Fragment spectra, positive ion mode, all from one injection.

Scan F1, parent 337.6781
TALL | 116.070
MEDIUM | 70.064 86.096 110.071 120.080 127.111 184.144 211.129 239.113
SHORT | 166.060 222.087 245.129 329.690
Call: By mass alone: 116.070 C5H10NO2+, 86.096 C5H12N+, 70.064 C4H8N+. Often a marker: 86.096 (leucine or isoleucine immonium), 70.064 (proline immonium); isomers are possible. Elutes at 294 s.

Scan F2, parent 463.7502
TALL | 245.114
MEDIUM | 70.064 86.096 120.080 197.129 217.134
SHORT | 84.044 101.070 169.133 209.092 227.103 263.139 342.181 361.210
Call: By mass alone: 86.096 C5H12N+, 70.064 C4H8N+. Often a marker: 70.064 (proline immonium); isomers are possible. Elutes at 298 s.

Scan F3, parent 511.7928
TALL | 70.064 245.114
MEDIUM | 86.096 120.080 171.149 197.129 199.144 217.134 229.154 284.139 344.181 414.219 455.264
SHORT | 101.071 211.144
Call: By mass alone: 101.071 C4H9N2O+, 86.096 C5H12N+, 70.064 C4H8N+. Often a marker: 86.096 (leucine or isoleucine immonium), 70.064 (proline immonium); isomers are possible. Elutes at 315 s.

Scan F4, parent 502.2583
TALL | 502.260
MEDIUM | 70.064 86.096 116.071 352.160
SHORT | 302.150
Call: By mass alone: 116.071 C5H10NO2+, 86.096 C5H12N+, 70.064 C4H8N+. Often a marker: 86.096 (leucine or isoleucine immonium), 70.064 (proline immonium); isomers are possible. Elutes at 318 s.

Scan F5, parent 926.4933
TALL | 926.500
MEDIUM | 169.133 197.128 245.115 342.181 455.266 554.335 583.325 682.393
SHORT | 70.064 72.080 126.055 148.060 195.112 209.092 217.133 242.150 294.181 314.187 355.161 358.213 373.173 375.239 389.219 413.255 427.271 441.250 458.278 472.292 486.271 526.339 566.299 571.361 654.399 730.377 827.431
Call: Ion formula probably C45H68N9O12+. Elutes at 339 s.
Annotated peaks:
- 70.064 = C4H8N+
- 72.080 = C4H10N+
- 126.055 = C6H8NO2+
- 169.133 = C9H17N2O+
- 195.112 = C10H15N2O2+
- 197.128 = C10H17N2O2+
- 209.092 = C10H13N2O3+
- 217.133 = C13H17N2O+
- 242.150 = C11H20N3O3+
- 827.431 = C40H59N8O11+ (C5H9NO lost)
- 926.500 = C45H68N9O12+ (precursor)
Ranked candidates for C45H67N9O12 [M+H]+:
- 0.11 CCC(C)C(NC(=O)C(Cc1ccccc1)NC(=O)C1CCCN1C(=O)C1CCCN1C(=O)C(N)C(C)C)C(=O)NC(CCC(N)=O)C(=O)N1CCCC1C(=O)NC(CCC(=O)O)C(=O)O
- 0.03 CC(C)CC(NC(=O)C(Cc1ccccc1)NC(=O)C1CCCN1C(=O)C1CCCN1C(=O)C(N)C(C)C)C(=O)NC(CCC(N)=O)C(=O)N1CCCC1C(=O)NC(CCC(=O)O)C(=O)O (in silico)
- 0.86 other

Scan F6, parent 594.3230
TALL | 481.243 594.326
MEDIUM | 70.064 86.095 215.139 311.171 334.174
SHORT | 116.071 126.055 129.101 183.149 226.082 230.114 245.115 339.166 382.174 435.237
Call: Ion formula probably C30H45N5NaO6+. Elutes at 360 s.
Annotated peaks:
- 70.064 = C4H8N+
- 86.095 = C5H12N+
- 116.071 = C5H10NO2+
- 126.055 = C6H8NO2+
- 183.149 = C10H19N2O+
- 594.326 = C30H45N5NaO6+ (precursor)
Ranked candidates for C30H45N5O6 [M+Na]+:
- 0.13 CC(C)CC(NC(=O)C(Cc1ccccc1)NC(=O)C1CCCN1C(=O)C1CCCN1C(=O)C(N)C(C)C)C(=O)O
- 0.87 other

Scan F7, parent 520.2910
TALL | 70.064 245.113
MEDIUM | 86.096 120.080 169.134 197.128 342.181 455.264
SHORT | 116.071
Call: By mass alone: 116.071 C5H10NO2+, 86.096 C5H12N+, 70.064 C4H8N+. Often a marker: 86.096 (leucine or isoleucine immonium), 70.064 (proline immonium); isomers are possible. Elutes at 380 s.

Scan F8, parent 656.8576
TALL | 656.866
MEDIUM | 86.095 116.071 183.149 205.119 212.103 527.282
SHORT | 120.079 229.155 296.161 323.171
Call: By mass alone: 116.071 C5H10NO2+, 86.095 C5H12N+. Often a marker: 86.095 (leucine or isoleucine immonium); isomers are possible. Elutes at 406 s.

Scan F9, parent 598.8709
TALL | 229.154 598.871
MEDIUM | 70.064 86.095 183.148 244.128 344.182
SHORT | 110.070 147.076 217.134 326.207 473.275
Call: By mass alone: 86.095 C5H12N+, 70.064 C4H8N+. Often a marker: 86.095 (leucine or isoleucine immonium), 70.064 (proline immonium); isomers are possible. Elutes at 422 s.

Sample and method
Organism: Burkholderia dolosa
Acquired on: impact II
Sample: time: 48 h; treatment: untreated control; medium: LB; extract: solid-phase extraction; strain: AU0645
Title: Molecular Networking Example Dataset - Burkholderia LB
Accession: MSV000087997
